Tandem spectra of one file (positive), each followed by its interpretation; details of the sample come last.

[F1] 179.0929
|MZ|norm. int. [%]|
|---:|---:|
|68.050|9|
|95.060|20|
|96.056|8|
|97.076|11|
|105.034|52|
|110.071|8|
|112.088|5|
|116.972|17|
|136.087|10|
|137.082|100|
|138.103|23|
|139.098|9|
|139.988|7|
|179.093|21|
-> Likely formula C8H10N4O ([M+H]+, ion C8H11N4O+). Elutes at 457 s.
Assigned peaks: 68.050: C4H6N+ (loss of C4H5N3O); 95.060: C5H7N2+ (loss of C3H4N2O); 96.056: C4H6N3+ (loss of C4H5NO); 97.076: C5H9N2+ (loss of C3H2N2O); 110.071: C5H8N3+ (loss of C3H3NO); 112.088: C5H10N3+ (loss of C3HNO); 136.087: C7H10N3+ (loss of HNCO); 137.082: C6H9N4+ (loss of C2H2O); 179.093: precursor

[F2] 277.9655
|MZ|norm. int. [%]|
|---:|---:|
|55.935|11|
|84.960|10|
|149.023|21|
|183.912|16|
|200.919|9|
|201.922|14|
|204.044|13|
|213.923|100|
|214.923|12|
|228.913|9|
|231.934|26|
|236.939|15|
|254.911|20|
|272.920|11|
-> Likely inorganic or metal-containing ion. Elutes at 493 s.

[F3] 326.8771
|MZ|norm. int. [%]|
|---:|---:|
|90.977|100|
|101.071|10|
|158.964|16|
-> Likely inorganic or metal-containing ion. A better scan would help confirm this. Elutes at 462 s.

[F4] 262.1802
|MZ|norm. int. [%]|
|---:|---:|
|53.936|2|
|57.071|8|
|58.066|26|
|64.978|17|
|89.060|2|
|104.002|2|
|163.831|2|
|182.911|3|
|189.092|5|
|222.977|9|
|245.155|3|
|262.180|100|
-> Best ion formula, uncertain: C16H24NO2+. Elutes at 453 s.
Assigned peaks: 57.071: C4H9+; 58.066: C3H8N+; 189.092: C12H13O2+ (loss of C4H11N); 245.155: C16H21O2+ (loss of NH3); 262.180: precursor

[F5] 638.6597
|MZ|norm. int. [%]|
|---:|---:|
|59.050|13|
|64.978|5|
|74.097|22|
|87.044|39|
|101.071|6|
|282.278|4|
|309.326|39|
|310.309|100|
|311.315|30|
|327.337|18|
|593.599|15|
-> Precursor loses C2H7N to 593.599. By mass alone: 101.071 C4H9N2O+, 87.044 C4H7O2+, 74.097 C4H12N+, 59.050 C3H7O+. Formula: undetermined. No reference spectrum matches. Elutes at 424 s.

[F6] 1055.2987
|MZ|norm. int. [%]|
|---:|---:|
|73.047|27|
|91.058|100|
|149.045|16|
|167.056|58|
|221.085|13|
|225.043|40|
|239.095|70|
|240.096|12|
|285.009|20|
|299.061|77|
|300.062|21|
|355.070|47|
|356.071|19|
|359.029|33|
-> Likely siloxane background ion. Elutes at 455 s.

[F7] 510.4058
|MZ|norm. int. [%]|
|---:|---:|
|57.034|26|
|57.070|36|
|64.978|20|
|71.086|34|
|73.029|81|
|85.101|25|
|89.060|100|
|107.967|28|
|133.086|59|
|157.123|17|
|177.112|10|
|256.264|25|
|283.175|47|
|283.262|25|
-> By mass alone: 89.060 C4H9O2+, 85.101 C6H13+, 73.029 C3H5O2+, 71.086 C5H11+, 57.070 C4H9+, 57.034 C3H5O+. Formula: undetermined. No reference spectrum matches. Elutes at 458 s.

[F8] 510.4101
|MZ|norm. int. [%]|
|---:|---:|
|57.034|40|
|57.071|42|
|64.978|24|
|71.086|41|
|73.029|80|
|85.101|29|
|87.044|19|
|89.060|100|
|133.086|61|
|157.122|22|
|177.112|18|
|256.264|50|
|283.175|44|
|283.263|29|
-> By mass alone: 89.060 C4H9O2+, 87.044 C4H7O2+, 85.101 C6H13+, 73.029 C3H5O2+, 71.086 C5H11+, 57.071 C4H9+, 57.034 C3H5O+. Formula: undetermined. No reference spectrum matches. Elutes at 397 s.

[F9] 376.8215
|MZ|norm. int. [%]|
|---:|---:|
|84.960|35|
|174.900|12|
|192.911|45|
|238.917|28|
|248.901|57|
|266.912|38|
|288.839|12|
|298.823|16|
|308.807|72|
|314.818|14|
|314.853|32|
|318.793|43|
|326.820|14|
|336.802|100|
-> Likely inorganic or metal-containing ion. Elutes at 472 s.

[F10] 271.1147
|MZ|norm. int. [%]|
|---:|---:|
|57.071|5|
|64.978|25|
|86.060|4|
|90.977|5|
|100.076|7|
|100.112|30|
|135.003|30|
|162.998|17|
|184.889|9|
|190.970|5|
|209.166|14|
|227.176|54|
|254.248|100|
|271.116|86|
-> By mass alone: 100.112 C6H14N+, 57.071 C4H9+. Formula: undetermined. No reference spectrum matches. Elutes at 389 s.

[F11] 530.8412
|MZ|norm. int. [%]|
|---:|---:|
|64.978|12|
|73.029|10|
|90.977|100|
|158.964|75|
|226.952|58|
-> Likely salt cluster ion: C5H9O12Cl2Na7K+. Elutes at 458 s.

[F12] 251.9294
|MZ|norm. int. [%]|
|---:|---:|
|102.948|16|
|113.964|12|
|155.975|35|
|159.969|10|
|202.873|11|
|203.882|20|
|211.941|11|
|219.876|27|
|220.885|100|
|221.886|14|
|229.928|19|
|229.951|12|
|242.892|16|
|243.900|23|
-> Likely inorganic or metal-containing ion. Elutes at 474 s.

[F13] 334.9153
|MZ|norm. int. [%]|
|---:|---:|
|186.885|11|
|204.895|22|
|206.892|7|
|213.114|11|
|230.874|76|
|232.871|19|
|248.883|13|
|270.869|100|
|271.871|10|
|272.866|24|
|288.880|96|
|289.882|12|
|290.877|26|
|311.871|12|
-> Likely inorganic or metal-containing ion. Elutes at 465 s.

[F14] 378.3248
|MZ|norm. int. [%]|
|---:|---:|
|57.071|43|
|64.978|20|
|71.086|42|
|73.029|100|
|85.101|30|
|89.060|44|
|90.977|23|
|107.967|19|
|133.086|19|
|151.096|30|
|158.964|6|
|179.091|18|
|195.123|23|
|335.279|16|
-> By mass alone: 89.060 C4H9O2+, 85.101 C6H13+, 73.029 C3H5O2+, 71.086 C5H11+, 57.071 C4H9+. Formula candidates: C20H44NO5+, score 0.23. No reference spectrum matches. Elutes at 391 s.

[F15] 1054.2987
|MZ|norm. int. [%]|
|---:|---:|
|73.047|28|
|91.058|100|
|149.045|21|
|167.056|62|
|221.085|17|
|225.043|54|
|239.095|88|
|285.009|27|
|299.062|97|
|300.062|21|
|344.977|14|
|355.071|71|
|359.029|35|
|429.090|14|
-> Likely siloxane background ion. Elutes at 444 s.

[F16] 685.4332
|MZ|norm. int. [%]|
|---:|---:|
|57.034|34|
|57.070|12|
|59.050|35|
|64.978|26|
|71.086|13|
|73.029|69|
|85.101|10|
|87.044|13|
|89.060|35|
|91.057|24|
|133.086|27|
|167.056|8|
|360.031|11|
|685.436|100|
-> Best ion formula, uncertain: C42H63NaO4P+. Another ion of the same compound would help confirm this. Elutes at 415 s.

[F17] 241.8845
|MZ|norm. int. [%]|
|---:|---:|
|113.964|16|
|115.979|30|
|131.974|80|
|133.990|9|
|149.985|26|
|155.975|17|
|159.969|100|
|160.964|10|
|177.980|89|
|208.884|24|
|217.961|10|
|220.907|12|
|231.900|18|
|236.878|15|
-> Likely inorganic or metal-containing ion. Elutes at 476 s.

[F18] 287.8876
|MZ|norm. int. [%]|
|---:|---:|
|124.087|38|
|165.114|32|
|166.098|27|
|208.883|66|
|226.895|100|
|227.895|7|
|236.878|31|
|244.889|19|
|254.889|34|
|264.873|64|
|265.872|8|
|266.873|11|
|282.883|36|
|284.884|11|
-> Likely inorganic or metal-containing ion. Elutes at 466 s.

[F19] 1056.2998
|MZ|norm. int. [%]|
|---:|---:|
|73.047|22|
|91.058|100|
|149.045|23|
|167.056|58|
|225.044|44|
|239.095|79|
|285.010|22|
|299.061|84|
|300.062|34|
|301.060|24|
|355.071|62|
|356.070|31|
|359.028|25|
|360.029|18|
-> Likely siloxane background ion. Elutes at 444 s.

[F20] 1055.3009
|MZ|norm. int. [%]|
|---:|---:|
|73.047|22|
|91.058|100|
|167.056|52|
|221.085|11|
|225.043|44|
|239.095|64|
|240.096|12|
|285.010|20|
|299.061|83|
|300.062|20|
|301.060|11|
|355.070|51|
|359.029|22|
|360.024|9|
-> Likely siloxane background ion. Elutes at 432 s.

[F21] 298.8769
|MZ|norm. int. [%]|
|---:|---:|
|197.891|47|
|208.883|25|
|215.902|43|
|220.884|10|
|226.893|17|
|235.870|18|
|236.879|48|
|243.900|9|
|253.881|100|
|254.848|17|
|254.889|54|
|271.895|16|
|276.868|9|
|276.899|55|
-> Likely inorganic or metal-containing ion. Elutes at 478 s.

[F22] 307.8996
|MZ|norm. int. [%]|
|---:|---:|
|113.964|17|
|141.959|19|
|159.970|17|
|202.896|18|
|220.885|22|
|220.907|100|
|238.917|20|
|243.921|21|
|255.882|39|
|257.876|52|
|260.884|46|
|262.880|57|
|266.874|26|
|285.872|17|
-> Likely inorganic or metal-containing ion. Elutes at 465 s.

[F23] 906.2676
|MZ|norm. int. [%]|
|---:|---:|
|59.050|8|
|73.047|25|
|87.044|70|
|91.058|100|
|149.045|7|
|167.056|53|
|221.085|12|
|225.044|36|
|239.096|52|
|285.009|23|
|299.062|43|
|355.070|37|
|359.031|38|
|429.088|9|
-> Likely siloxane background ion. Elutes at 449 s.

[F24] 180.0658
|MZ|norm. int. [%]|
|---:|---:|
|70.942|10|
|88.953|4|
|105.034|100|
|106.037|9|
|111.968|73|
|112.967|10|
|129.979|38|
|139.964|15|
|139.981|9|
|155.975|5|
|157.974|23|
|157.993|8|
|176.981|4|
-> Ion formula C9H10NO3+; adduct and structure open. Some main peaks are unassigned, so the spectrum may be mixed. Elutes at 495 s.

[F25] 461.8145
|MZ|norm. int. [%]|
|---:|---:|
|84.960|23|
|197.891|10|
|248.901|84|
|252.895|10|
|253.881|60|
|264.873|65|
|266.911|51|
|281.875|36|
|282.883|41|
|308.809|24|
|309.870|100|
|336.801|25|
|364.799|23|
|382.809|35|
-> Likely inorganic or metal-containing ion. Elutes at 468 s.

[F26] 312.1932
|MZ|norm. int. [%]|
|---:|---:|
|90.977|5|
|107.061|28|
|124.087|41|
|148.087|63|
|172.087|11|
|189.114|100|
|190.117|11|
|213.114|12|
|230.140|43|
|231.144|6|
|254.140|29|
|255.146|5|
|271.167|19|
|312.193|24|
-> Formula candidates: C15H26N3O4+, score 0.86. The first would be C15H25N3O4 as [M+H]+. If C15H26N3O4+: main product ions: 271.167 C13H23N2O4+, 254.140 C13H20NO4+, 230.140 C11H20NO4+, 213.114 C11H17O4+, 189.114 C9H17O4+, 148.087 C8H10N3+, 124.087 C6H10N3+, 107.061 C6H7N2+. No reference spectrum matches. Elutes at 463 s.

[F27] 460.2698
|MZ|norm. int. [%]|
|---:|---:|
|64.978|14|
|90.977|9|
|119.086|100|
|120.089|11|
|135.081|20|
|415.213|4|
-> By mass alone: 119.086 C9H11+. Formula: undetermined. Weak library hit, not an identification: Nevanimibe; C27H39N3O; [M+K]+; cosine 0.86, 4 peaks. Elutes at 384 s.

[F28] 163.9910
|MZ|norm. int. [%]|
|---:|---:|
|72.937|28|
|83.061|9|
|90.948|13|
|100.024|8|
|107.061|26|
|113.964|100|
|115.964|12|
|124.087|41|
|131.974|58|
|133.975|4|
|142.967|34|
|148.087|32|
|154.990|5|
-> Likely inorganic or metal-containing ion. Elutes at 466 s.

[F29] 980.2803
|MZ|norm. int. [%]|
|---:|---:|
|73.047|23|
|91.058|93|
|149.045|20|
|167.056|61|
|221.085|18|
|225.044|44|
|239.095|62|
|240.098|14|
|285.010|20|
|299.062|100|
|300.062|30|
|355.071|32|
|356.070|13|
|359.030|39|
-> Likely siloxane background ion. Elutes at 434 s.

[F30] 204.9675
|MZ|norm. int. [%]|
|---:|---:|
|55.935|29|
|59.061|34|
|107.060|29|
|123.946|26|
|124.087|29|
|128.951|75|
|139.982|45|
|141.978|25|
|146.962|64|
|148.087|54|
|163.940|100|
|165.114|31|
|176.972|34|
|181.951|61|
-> Likely inorganic or metal-containing ion. Elutes at 487 s.

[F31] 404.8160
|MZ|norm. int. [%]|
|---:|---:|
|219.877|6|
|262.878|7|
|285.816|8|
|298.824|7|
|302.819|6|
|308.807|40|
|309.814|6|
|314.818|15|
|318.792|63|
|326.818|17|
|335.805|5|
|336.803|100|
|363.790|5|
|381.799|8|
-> Likely inorganic or metal-containing ion. Elutes at 474 s.

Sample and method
MS platform: Q Exactive
Study design: Metabolic profiling of a molecule named 94NPD1 related to kulomo, from the sea hare-like mollusc Philinopsis speciosa. The run set holds one sample together with blanks and a standard mix.
Run details: run type: blank; method: C18 RP UHPLC, positive LC-MS/MS, Q Exactive
Title: Kulomo-related molecule 94NPD1
Tags: kulomo, metabolite
MassIVE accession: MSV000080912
